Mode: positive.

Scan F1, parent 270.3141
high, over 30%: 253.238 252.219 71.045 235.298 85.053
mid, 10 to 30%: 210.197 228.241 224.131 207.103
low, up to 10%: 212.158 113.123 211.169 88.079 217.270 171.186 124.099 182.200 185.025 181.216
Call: Best ion formula, uncertain: C18H40N+. Much of the strong signal is not assigned to this ion. Retention time: 29.5 min.

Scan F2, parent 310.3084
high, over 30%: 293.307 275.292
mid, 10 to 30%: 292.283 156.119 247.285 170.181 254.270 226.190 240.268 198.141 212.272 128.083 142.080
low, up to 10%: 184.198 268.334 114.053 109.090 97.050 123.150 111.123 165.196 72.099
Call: Best ion formula, uncertain: C20H40NO+. Retention time: 29.6 min.

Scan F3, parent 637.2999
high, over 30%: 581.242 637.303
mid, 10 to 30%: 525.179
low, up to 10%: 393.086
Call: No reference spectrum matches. Candidate ion formulas, none certain: C27H50NaO15+ (95% of fragment height). The first would be C27H50O15 as [M+Na]+. Assuming C27H50NaO15+: assigned ions: 581.242 C23H42NaO15+, 525.179 C19H34NaO15+, 393.086 C11H21O15+. Precursor loses C4H8 to 581.242. Retention time: 29.6 min.

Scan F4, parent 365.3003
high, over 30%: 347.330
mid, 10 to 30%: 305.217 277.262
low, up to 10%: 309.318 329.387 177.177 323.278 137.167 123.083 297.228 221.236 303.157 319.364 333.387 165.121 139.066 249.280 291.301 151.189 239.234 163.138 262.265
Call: Best ion formula, uncertain: C21H42NaO3+. This ion alone may not settle the call. Retention time: 29.7 min.

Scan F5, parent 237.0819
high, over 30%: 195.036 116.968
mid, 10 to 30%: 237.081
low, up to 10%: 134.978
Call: Likely calcium adduct ion: CaC8H21O3S+. Retention time: 29.7 min.

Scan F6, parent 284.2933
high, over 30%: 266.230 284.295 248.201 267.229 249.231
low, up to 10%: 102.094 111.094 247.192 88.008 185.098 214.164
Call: Best ion formula, uncertain: C18H38NO+. Much of the strong signal is not assigned to this ion. Retention time: 29.9 min.

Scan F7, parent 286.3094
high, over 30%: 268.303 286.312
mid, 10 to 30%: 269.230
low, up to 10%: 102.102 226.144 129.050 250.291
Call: The ion is C18H40NO+. A better scan would help confirm this. Retention time: 29.9 min.

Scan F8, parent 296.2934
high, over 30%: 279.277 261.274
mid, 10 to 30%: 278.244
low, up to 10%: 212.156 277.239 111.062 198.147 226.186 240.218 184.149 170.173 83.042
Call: Best ion formula, uncertain: C19H38NO+. A better scan would help confirm this. Much of the strong signal is not assigned to this ion. Retention time: 30.0 min.

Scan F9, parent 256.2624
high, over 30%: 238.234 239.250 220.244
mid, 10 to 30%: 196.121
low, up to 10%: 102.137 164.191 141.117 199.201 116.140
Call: Best ion formula, uncertain: C16H34NO+. A better scan would help confirm this. Much of the strong signal is not assigned to this ion. Retention time: 30.0 min.

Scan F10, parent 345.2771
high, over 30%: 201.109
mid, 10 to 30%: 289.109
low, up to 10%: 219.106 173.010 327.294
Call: The ion is C23H37O2+. A better scan would help confirm this. Much of the strong signal is not assigned to this ion. Retention time: 30.1 min.

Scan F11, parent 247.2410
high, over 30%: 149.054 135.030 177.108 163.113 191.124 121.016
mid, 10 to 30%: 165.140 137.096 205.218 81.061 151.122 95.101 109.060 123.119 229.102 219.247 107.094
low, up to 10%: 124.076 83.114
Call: The ion is C18H31+. A better scan would help confirm this. Much of the strong signal is not assigned to this ion. Retention time: 30.1 min.

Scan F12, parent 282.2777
high, over 30%: 282.279 [precursor] 247.242 [C18H31+] 265.253 [C18H33O+]
mid, 10 to 30%: 97.101 [C7H13+] 135.117 [C10H15+] 149.133 [C11H17+]
low, up to 10%: 111.117 [C8H15+] 114.091 [C6H12NO+] 128.107 [C7H14NO+] 95.085 [C7H11+] 109.101 [C8H13+] 163.148 142.123 [C8H16NO+] 121.101 [C9H13+] 100.075 [C5H10NO+] 156.138 [C9H18NO+] 139.112 [C9H15O+] 111.080 [C7H11O+] 177.164 125.096 [C8H13O+] 123.117 [C9H15+] 170.154 [C10H20NO+]
Call: Tentatively the lipid FA 18:1 amide (C18H35NO, [M+H]+). Retention time: 30.3 min.

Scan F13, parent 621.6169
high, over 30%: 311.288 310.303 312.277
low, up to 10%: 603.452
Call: Best ion formula, uncertain: C40H79N2O2+. The selected precursor is its M+2 isotope peak. Retention time: 30.4 min.

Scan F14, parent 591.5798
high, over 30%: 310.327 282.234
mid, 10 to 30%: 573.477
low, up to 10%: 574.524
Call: Best ion formula, uncertain: C38H75N2O2+. A better scan would help confirm this. Much of the strong signal is not assigned to this ion. Retention time: 30.4 min.

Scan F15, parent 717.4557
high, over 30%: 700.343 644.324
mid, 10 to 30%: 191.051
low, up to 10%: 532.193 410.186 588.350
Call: Best ion formula, uncertain: C42H61N4O6+. A better scan would help confirm this. Much of the strong signal is not assigned to this ion. Retention time: 30.4 min.

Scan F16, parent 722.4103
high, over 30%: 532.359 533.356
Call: Best ion formula, uncertain: C42H57N3NaO6+. A better scan would help confirm this. Retention time: 30.5 min.

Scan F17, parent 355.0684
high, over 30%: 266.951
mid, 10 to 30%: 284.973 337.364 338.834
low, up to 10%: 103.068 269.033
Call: Reads as siloxane background ion. A better scan would help confirm this. Retention time: 30.5 min.

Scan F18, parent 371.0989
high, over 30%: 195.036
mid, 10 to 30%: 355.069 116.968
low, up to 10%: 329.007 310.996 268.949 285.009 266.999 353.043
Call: Reads as siloxane background ion. A better scan would help confirm this. Retention time: 30.5 min.

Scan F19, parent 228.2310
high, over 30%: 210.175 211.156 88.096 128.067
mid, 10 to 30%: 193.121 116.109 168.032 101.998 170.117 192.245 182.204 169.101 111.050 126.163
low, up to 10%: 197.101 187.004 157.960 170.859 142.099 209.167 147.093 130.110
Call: Best ion formula, uncertain: C14H30NO+. Much of the strong signal is not assigned to this ion. Retention time: 30.6 min.

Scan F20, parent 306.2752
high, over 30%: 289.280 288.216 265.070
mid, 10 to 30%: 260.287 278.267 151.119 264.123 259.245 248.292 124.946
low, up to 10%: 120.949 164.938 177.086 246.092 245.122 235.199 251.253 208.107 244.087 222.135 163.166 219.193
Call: Best ion formula, uncertain: C18H37NNaO+. This ion alone may not settle the call. Much of the strong signal is not assigned to this ion. Retention time: 30.6 min.

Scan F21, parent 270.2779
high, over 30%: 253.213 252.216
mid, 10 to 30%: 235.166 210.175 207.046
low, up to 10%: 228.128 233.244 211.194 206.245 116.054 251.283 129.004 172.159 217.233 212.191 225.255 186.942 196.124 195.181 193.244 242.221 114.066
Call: Best ion formula, uncertain: C17H36NO+. A better scan would help confirm this. Much of the strong signal is not assigned to this ion. Retention time: 30.7 min.

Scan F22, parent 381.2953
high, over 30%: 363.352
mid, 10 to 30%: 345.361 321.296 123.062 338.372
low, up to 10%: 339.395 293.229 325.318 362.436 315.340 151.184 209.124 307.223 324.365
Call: Best ion formula, uncertain: C21H42NaO4+. This ion alone may not settle the call. Retention time: 30.7 min.

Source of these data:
Organism: Homo sapiens
MS platform: LTQ Orbitrap Velos
Preparation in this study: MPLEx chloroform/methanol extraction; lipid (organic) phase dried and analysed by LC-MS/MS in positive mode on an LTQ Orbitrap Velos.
Sample metadata: treatment: MERS-CoV delta35 mutant infection; method: lipidomics, positive mode; time: 7 hours; material: Calu-3 2B4 cells
Project: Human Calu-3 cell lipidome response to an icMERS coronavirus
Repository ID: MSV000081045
